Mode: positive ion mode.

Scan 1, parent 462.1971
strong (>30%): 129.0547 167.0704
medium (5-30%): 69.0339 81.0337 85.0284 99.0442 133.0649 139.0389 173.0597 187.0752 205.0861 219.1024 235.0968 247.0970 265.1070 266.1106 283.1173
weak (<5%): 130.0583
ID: Fragments: 265.1070 C14H17O5+, 235.0968 C13H15O4+, 205.0861 C12H13O3+, 167.0704 C9H11O3+, 129.0547 C6H9O3+, 99.0442 C5H7O2+. Likely formula C20H28O11 ([M+NH4]+, ion C20H32NO11+). (p = 0.81). tR 1.5 min.

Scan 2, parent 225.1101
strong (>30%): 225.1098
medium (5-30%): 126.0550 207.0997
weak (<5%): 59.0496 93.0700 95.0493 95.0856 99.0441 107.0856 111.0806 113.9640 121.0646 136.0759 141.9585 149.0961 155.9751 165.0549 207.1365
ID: Precursor loses H2O to 207.0997. Tentative composition C10H18NaO4+. A better scan would help confirm this. tR 1.4 min.

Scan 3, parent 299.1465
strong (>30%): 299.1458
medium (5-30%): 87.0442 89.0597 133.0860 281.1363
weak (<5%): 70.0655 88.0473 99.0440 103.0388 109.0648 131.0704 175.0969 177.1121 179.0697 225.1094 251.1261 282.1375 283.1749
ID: Precursor loses H2O to 281.1363. By mass alone: 103.0388 C4H7O3+, 89.0597 C4H9O2+, 87.0442 C4H7O2+, 70.0655 C4H8N+. Possible markers: 89.0597 (polyethylene glycol unit), 70.0655 (proline immonium). tR 1.5 min.

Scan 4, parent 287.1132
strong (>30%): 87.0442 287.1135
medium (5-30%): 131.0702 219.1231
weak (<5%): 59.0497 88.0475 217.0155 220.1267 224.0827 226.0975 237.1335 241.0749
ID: By mass alone: 87.0442 C4H7O2+. Tentative formulas, best first: C13H19O7+, score 0.44; C14H15N4O3+, score 0.11. tR 1.4 min.

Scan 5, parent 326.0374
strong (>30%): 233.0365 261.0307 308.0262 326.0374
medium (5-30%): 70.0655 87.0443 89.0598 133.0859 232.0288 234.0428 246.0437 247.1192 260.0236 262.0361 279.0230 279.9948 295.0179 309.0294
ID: Precursor loses H2O to 308.0262, C2H6O to 279.9948. Assigned ions: 308.0262 C11H10N5O2S2+, 260.0236 C10H6N5O2S+. [M+H]+ of C11H11N5O3S2, probably Urothion, CSc1c(C(O)CO)sc2nc3nc(N)[nH]c(=O)c3nc12. (p = 0.74). tR 1.5 min.
Ranked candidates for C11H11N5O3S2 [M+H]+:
  Urothion, CSc1c(C(O)CO)sc2nc3nc(N)[nH]c(=O)c3nc12: 74%
  not listed: 26%

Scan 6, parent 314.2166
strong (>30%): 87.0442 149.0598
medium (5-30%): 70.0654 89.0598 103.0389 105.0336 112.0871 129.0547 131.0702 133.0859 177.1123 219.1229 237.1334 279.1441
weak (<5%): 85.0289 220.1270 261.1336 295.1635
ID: Likely formula C13H28O7 ([M+NH4]+, ion C13H32NO7+). A better scan would help confirm this. (p = 0.71). tR 1.5 min.
Ranked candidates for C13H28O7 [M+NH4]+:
  hexaethylene glycol monomethyl ether, COCCOCCOCCOCCOCCOCCO: 29%
  not listed: 71%

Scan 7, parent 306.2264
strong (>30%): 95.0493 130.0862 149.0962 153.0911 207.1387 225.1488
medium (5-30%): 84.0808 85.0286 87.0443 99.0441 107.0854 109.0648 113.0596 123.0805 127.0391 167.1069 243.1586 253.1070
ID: Main product ions: 243.1586 C13H23O4+, 225.1488 C13H21O3+, 207.1387 C13H19O2+, 153.0911 C9H13O2+, 149.0962 C10H13O+, 95.0493 C6H7O+. Tentative composition C15H32NO5+. (p = 0.69). tR 1.5 min.

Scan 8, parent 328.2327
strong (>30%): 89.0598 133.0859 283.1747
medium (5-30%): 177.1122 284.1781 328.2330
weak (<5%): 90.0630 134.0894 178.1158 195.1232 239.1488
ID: Precursor loses C2H7N to 283.1747. [M+NH4]+ of C14H30O7; best candidate, uncertain: CCOCCOCCOCCOCCOCCOCCO. Likely class: Organooxygen compounds. (p = 0.63). tR 1.6 min.
Ranked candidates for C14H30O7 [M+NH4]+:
  CCOCCOCCOCCOCCOCCOCCO: 63%
  not listed: 37%

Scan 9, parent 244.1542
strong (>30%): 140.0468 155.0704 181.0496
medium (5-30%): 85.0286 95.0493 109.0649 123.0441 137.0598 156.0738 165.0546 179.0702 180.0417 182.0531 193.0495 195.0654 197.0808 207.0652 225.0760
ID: Assigned ions: 155.0704 C8H11O3+, 123.0441 C7H7O2+, 85.0286 C4H5O2+. Likely formula C12H18O4 ([M+NH4]+, ion C12H22NO4+). tR 1.4 min.

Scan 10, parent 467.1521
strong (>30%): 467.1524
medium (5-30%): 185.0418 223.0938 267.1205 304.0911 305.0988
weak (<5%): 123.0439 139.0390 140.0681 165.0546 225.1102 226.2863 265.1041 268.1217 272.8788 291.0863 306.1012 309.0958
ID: Precursor loses C6H10O5 to 305.0988. Tentative composition C20H28NaO11+. A better scan would help confirm this. (p = 0.81). tR 1.5 min.
Ranked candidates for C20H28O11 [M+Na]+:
  C=CC1C(OC2OC(CO)C(O)C(O)C2O)OC=C(C(=O)OC)C1C=CCC(=O)OC: 10%
  not listed: 90%

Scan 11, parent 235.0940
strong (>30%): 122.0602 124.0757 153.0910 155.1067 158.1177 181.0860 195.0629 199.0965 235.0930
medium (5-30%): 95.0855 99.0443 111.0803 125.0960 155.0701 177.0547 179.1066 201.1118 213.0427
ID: By mass alone: 95.0855 C7H11+. tR 1.4 min.

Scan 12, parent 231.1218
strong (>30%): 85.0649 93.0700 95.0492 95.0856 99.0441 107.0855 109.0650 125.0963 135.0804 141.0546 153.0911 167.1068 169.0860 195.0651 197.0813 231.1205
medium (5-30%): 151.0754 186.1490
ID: Precursor loses CH2O2 + H2O to 167.1068, C6H10O4 to 85.0649. By mass alone: 107.0855 C8H11+, 95.0856 C7H11+, 93.0700 C7H9+. tR 1.5 min.

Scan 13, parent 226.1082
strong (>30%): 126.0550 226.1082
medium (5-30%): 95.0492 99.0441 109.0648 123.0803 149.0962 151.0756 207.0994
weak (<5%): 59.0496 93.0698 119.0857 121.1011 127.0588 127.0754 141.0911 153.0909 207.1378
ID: Precursor loses C2H5NO2 to 151.0756. Likely formula C11H15NO4 ([M+H]+, ion C11H16NO4+). A better scan would help confirm this. (p = 0.75). tR 1.5 min.

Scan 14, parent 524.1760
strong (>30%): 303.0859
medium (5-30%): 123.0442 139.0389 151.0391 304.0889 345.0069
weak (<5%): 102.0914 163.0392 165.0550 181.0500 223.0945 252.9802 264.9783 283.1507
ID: Fragments: 345.0069 C12H9O12+, 303.0859 C16H15O6+, 165.0550 C9H9O3+, 151.0391 C8H7O3+, 139.0389 C7H7O3+, 123.0442 C7H7O2+. Likely formula C24H26O12 ([M+NH4]+, ion C24H30NO12+). (p = 0.88). tR 1.5 min.

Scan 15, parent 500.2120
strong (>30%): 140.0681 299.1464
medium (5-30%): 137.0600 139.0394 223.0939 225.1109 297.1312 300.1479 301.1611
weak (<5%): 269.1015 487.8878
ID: Precursor loses C8H13NO5 to 297.1312. Composition C23H34NO11+; not identified further. A better scan would help confirm this. tR 1.5 min.

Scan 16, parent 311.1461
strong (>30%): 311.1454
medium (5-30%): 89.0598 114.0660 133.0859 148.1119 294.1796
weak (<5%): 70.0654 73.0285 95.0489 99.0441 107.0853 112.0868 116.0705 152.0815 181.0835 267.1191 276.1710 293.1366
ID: Precursor loses H2O to 293.1366. Tentative formulas, best first: C12H19N6O4+, score 0.72. The first would be C12H18N6O4 as [M+H]+. If C12H19N6O4+: peaks explained: 293.1366 C12H17N6O3+, 181.0835 C6H9N6O+, 133.0859 C6H13O3+, 114.0660 C4H8N3O+, 89.0598 C4H9O2+, 73.0285 C3H5O2+. tR 1.5 min.

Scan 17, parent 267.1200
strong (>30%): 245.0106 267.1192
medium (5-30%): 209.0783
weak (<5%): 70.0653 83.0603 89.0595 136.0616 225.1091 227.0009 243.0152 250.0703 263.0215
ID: Tentative composition C12H20NaO5+. A better scan would help confirm this. tR 1.4 min.

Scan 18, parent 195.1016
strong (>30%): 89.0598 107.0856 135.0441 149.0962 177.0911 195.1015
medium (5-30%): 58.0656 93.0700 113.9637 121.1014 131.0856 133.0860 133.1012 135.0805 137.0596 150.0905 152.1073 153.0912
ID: Precursor loses H2O to 177.0911, CH2O2 to 149.0962, C2H4O2 to 135.0805, CH2O2 + H2O to 131.0856. Assigned ions: 177.0911 C11H13O2+, 135.0441 C8H7O2+. Likely formula C11H14O3 ([M+H]+, ion C11H15O3+). (p = 0.83). tR 1.5 min.

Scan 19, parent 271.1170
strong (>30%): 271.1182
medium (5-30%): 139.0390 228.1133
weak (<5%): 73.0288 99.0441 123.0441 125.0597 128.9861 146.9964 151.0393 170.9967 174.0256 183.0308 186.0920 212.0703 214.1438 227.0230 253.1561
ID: Precursor loses C6H10O4 to 125.0597. Tentative composition C13H19O6+. A better scan would help confirm this. tR 1.6 min.

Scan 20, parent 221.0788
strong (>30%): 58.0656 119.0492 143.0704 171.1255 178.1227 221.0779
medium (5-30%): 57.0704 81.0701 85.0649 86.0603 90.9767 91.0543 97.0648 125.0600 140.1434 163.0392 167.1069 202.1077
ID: Fragments: 143.0704 C7H11O3+, 119.0492 C8H7O+. Likely formula C10H14O4 ([M+Na]+, ion C10H14NaO4+). tR 1.4 min.

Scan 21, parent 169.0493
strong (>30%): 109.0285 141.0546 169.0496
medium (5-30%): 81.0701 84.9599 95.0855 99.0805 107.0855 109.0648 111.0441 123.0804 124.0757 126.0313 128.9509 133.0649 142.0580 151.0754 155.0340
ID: Precursor loses CO to 141.0546, C2H4O2 to 109.0285. Fragment formulas: 155.0340 C7H7O4+, 141.0546 C7H9O3+, 109.0285 C6H5O2+, 81.0701 C6H9+. Likely formula C8H8O4 ([M+H]+, ion C8H9O4+). (p = 0.85). tR 1.4 min.
Ranked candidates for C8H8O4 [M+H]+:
  2,6-Dimethoxyquinone, COC1=CC(=O)C=C(OC)C1=O: 9%
  2,5-dihydroxy-4-methoxybenzaldehyde, COc1cc(O)c(C=O)cc1O: 5%
  not listed: 86%

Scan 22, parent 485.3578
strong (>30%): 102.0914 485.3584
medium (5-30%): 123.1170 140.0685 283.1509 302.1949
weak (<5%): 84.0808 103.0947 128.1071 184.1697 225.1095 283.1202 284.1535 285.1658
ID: Main product ions: 302.1949 C15H28NO5+, 128.1071 C7H14NO+, 123.1170 C9H15+, 102.0914 C5H12NO+. [M+H]+ of C26H48N2O6, probably CC1(C)CC(OC(=O)CCC(=O)OC2CC(C)(C)N(CCO)C(C)(C)C2)CC(C)(C)N1CCO. Likely class: Piperidines. (p = 0.71). tR 1.6 min.
Ranked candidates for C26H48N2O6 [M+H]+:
  CC1(C)CC(OC(=O)CCC(=O)OC2CC(C)(C)N(CCO)C(C)(C)C2)CC(C)(C)N1CCO: 71%
  CCON1C(C)(C)CC(OC(=O)CCC(=O)OC2CC(C)(C)N(OCC)C(C)(C)C2)CC1(C)C: 4%
  not listed: 25%

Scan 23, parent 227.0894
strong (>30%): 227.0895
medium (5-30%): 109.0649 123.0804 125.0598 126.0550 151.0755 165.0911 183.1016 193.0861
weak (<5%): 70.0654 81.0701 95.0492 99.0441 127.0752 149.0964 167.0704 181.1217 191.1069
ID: By mass alone: 81.0701 C6H9+, 70.0654 C4H8N+. Possible markers: 70.0654 (proline immonium). tR 1.5 min.

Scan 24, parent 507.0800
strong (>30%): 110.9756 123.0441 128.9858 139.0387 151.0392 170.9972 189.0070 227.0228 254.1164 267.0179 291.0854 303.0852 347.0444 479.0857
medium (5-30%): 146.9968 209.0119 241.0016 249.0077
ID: Likely metal adduct ion. (p = 0.75). tR 1.6 min.

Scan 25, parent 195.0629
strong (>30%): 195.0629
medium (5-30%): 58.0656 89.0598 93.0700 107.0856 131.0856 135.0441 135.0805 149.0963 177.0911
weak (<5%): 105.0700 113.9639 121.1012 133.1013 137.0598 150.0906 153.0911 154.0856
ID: Tentative composition C8H12NaO4+. A better scan would help confirm this. tR 1.4 min.

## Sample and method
Species: Homo sapiens
Instrument: Q Exactive
Time: day 5
Material: feces
Extract: ethanol-water (9:1)
Method: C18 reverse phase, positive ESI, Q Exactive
